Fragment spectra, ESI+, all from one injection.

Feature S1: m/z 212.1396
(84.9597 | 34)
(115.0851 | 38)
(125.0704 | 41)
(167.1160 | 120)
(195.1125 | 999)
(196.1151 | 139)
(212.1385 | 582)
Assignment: Ion formula C10H18N3O2+; adduct and structure open. A better scan would help confirm this. Confidence 0.97. It comes off at 0.5 min.
Possible structures for C10H17N3O2 [M+H]+ (probability): 0.25 NCCCC1NC(=O)C2CCCN2C1=O; 0.75 not listed
Fragment ions: 212.1385 precursor; 195.1125 C10H15N2O2+; 125.0704 C6H9N2O+

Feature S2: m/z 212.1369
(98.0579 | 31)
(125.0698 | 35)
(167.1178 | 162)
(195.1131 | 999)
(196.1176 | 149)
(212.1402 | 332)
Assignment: Ion C10H18N3O2+, likely [M+H]+ of C10H17N3O2; structure open. Confidence 0.80. It comes off at 0.6 min.
Fragment ions: 212.1402 precursor; 195.1131 C10H15N2O2+; 167.1178 C9H15N2O+

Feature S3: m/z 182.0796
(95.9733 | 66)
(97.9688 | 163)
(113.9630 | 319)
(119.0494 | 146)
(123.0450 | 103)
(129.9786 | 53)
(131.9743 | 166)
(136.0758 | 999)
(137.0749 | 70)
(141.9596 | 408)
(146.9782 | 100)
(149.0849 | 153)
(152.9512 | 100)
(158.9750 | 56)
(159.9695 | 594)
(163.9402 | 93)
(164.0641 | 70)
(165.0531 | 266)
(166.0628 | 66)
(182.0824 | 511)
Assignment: Losses from the precursor: NH3 to 165.0531. By mass alone: 136.0758 C8H10NO+. Commonly read as 136.0758 (tyrosine immonium), though other structures fit. Formula: undetermined. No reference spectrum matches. It comes off at 0.6 min.

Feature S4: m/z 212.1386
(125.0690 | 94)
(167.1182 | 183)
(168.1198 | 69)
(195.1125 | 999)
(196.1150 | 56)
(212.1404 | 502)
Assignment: Ion formula C10H18N3O2+; adduct and structure open. A better scan would help confirm this. Confidence 0.97. It comes off at 0.6 min.
Possible structures (probability): 0.15 O=C1C2CCCN2C(=O)C2CCCN12 as [M+NH4]+; 0.04 NCCCC1NC(=O)C2CCCN2C1=O as [M+H]+; 0.81 not listed
Fragment ions: 212.1404 precursor; 195.1125 C10H15N2O2+; 167.1182 C9H15N2O+

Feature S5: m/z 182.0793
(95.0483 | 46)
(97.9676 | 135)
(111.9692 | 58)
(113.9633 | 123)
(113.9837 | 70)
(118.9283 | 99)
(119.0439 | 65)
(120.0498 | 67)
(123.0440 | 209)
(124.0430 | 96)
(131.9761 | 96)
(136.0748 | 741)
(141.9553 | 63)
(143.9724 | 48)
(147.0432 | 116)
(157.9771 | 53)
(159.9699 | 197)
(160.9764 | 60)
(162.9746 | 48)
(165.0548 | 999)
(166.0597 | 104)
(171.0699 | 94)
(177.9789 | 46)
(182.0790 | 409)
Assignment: Ion formula probably C7H13NNaO3+. A better scan would help confirm this. It comes off at 0.6 min.

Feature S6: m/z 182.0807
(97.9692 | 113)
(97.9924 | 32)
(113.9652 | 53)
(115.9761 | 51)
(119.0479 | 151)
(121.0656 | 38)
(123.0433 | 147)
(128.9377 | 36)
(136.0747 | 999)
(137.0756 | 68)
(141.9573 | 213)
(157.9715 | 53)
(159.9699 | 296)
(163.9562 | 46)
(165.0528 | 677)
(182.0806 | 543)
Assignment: Ion formula C9H12NO3+; adduct and structure open. A better scan would help confirm this. It comes off at 0.6 min.

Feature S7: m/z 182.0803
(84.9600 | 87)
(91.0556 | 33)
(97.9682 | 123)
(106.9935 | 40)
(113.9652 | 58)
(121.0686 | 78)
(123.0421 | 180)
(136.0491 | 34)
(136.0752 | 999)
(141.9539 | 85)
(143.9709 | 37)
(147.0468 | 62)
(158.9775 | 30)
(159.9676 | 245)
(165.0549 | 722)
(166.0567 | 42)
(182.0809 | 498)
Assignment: Tyrosine, NC(Cc1ccc(O)cc1)C(=O)O; C9H11NO3, [M+H]+. No standard was run. Likely class: Carboxylic acids and derivatives. A better scan would help confirm this. Confidence 0.91. It comes off at 0.6 min.
Possible structures for C9H11NO3 [M+H]+ (probability): 0.91 Tyrosine, NC(Cc1ccc(O)cc1)C(=O)O; 0.09 not listed
Fragment ions: 182.0809 precursor; 165.0549 C9H9O3+; 136.0752 C8H10NO+ tyrosine immonium

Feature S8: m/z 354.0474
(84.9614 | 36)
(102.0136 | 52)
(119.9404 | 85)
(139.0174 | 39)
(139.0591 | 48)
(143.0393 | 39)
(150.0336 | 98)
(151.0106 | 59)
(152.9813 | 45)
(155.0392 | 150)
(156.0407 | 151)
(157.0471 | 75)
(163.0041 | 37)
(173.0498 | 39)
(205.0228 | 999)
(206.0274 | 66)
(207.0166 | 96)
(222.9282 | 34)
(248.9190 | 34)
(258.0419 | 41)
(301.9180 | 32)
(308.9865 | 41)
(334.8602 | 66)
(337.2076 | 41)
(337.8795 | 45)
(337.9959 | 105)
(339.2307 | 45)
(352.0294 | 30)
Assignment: [M+H]+ of C8H15N7O3S3; best candidate, uncertain: Famotidine sulfoxide, NC(N)=Nc1nc(CS(=O)CCC(N)=NS(N)(=O)=O)cs1. Likely class: Azoles. Confidence 0.67. It comes off at 0.9 min.
Possible structures for C8H15N7O3S3 [M+H]+ (probability): 0.67 Famotidine sulfoxide, NC(N)=Nc1nc(CS(=O)CCC(N)=NS(N)(=O)=O)cs1; 0.33 not listed
Fragment ions: 156.0407 C5H6N3O3+; 155.0392 C5H7N4S+; 150.0336 C3H8N3O2S+

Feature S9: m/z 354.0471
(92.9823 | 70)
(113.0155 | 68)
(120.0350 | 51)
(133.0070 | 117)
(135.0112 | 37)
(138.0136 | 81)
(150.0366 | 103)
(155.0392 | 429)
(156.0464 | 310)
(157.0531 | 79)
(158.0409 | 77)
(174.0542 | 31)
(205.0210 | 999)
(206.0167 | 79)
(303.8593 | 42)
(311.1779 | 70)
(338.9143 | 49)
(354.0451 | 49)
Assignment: [M+H]+ of C8H15N7O3S3; best candidate, uncertain: Famotidine sulfoxide, NC(N)=Nc1nc(CS(=O)CCC(N)=NS(N)(=O)=O)cs1. Likely class: Azoles. Confidence 0.69. It comes off at 1.0 min.
Possible structures for C8H15N7O3S3 [M+H]+ (probability): 0.69 Famotidine sulfoxide, NC(N)=Nc1nc(CS(=O)CCC(N)=NS(N)(=O)=O)cs1; 0.31 not listed
Fragment ions: 354.0451 precursor; 205.0210 C5H9N4OS2+; 157.0531 C5H9N4S+; 133.0070 C3H5N2O2S+; 92.9823 C2H5S2+

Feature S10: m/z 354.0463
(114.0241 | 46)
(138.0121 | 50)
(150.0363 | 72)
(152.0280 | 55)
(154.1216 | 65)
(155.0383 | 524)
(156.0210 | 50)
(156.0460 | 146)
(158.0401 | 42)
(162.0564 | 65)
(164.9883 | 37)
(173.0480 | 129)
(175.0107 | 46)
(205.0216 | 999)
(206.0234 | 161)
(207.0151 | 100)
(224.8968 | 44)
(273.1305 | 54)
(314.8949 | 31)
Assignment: Likely Famotidine sulfoxide, NC(N)=Nc1nc(CS(=O)CCC(N)=NS(N)(=O)=O)cs1 (C8H15N7O3S3, [M+H]+). Likely class: Azoles. Confidence 0.70. It comes off at 1.0 min.
Possible structures for C8H15N7O3S3 [M+H]+ (probability): 0.70 Famotidine sulfoxide, NC(N)=Nc1nc(CS(=O)CCC(N)=NS(N)(=O)=O)cs1; 0.30 not listed
Fragment ions: 205.0216 C5H9N4OS2+; 175.0107 C4H7N4S2+; 173.0480 C5H9N4OS+; 156.0460 C5H8N4S+•; 155.0383 C5H7N4S+; 152.0280 C6H6N3S+; 138.0121 C5H4N3S+

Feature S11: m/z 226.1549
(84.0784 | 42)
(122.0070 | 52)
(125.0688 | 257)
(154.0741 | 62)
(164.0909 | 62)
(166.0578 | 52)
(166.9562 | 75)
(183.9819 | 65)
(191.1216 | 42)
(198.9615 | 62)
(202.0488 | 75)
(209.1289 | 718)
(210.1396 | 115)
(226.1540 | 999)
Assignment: Ion C11H20N3O2+, likely [M+H]+ of C11H19N3O2; structure open. Likely class: Carboxylic acids and derivatives. A better scan would help confirm this. Confidence 0.91. It comes off at 1.0 min.
Possible structures for C11H19N3O2 [M+H]+ (probability): 0.36 NCCCCC1NC(=O)C2CCCN2C1=O; 0.64 not listed
Fragment ions: 226.1540 precursor; 209.1289 C11H17N2O2+

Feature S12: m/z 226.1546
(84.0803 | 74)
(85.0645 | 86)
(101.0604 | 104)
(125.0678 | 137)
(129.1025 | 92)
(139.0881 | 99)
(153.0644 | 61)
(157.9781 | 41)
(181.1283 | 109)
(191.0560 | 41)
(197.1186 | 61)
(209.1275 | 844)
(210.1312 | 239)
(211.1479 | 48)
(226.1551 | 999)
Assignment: Ion formula probably C11H20N3O2+. A better scan would help confirm this. Confidence 0.88. It comes off at 1.1 min.
Fragment ions: 226.1551 precursor; 209.1275 C11H17N2O2+; 129.1025 C6H13N2O+; 101.0604 C5H9O2+; 85.0645 C5H9O+; 84.0803 C5H10N+

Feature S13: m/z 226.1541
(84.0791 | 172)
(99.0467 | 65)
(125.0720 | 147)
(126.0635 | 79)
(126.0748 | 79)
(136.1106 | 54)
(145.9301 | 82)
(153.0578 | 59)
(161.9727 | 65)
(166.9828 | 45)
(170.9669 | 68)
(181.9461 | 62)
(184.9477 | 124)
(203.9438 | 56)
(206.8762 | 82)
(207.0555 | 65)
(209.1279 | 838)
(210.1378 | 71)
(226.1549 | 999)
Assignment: Ion C11H20N3O2+, likely [M+H]+ of C11H19N3O2; structure open. Likely class: Carboxylic acids and derivatives. A better scan would help confirm this. Confidence 0.89. It comes off at 1.1 min.
Possible structures for C11H19N3O2 [M+H]+ (probability): 0.33 NCCCCC1NC(=O)C2CCCN2C1=O; 0.67 not listed
Fragment ions: 226.1549 precursor; 209.1279 C11H17N2O2+

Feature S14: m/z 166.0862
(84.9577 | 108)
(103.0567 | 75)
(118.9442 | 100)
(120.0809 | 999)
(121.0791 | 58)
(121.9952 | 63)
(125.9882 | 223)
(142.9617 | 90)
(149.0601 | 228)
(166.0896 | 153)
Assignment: Likely Phenylalanine, NC(Cc1ccccc1)C(=O)O (C9H11NO2, [M+H]+). Likely class: Carboxylic acids and derivatives. A better scan would help confirm this. Confidence 0.82. It comes off at 1.1 min.
Possible structures for C9H11NO2 [M+H]+ (probability): 0.82 Phenylalanine, NC(Cc1ccccc1)C(=O)O; 0.18 not listed
Fragment ions: 149.0601 C9H9O2+; 120.0809 C8H10N+ phenylalanine immonium

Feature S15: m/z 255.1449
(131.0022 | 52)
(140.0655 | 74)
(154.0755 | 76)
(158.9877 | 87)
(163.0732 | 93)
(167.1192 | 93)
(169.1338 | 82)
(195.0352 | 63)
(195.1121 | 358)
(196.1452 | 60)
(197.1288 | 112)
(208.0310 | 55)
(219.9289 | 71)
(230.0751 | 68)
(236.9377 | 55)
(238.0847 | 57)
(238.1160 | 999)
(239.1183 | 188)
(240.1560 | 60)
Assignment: Ion formula C11H19N4O3+; adduct and structure open. It comes off at 2.1 min.

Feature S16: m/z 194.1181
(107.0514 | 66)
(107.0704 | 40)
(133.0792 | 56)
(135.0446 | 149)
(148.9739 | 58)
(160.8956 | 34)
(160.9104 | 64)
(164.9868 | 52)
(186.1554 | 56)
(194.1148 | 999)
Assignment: Losses from the precursor: C3H9N to 135.0446. Formula: undetermined. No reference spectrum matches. It comes off at 2.2 min.

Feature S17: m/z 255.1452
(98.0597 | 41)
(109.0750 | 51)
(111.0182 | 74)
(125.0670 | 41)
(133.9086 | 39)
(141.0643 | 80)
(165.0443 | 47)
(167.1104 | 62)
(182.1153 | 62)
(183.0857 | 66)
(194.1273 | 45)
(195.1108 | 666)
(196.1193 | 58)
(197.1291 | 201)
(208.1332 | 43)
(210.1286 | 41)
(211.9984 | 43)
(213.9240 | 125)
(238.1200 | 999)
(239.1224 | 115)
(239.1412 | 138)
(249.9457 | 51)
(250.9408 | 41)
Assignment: Ion formula C11H19N4O3+; adduct and structure open. It comes off at 2.2 min.

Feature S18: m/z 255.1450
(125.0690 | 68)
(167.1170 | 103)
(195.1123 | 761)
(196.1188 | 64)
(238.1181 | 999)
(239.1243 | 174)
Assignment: Ion C11H19N4O3+, likely [M+H]+ of C11H18N4O3; structure open. Confidence 0.77. It comes off at 2.2 min.
Possible structures for C11H18N4O3 [M+H]+ (probability): 0.22 NC(=O)NCCCC1NC(=O)C2CCCN2C1=O (in silico); 0.78 not listed
Fragment ions: 238.1181 C11H16N3O3+; 195.1123 C10H15N2O2+; 167.1170 C9H15N2O+

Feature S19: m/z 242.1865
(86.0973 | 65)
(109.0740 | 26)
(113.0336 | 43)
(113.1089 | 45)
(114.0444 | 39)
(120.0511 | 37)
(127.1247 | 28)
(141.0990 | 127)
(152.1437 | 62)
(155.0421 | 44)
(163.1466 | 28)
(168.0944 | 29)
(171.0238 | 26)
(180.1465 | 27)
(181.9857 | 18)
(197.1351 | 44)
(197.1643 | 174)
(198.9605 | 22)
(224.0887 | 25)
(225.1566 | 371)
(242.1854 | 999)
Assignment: Ion formula probably C12H24N3O2+. A better scan would help confirm this. It comes off at 2.3 min.

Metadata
Species: Homo sapiens
Acquired on: maXis
Study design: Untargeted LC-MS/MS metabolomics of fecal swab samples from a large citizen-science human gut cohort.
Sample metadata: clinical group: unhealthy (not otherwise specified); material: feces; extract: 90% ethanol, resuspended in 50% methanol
Dataset: AmericanGut3K dataset
Keywords: Fecal
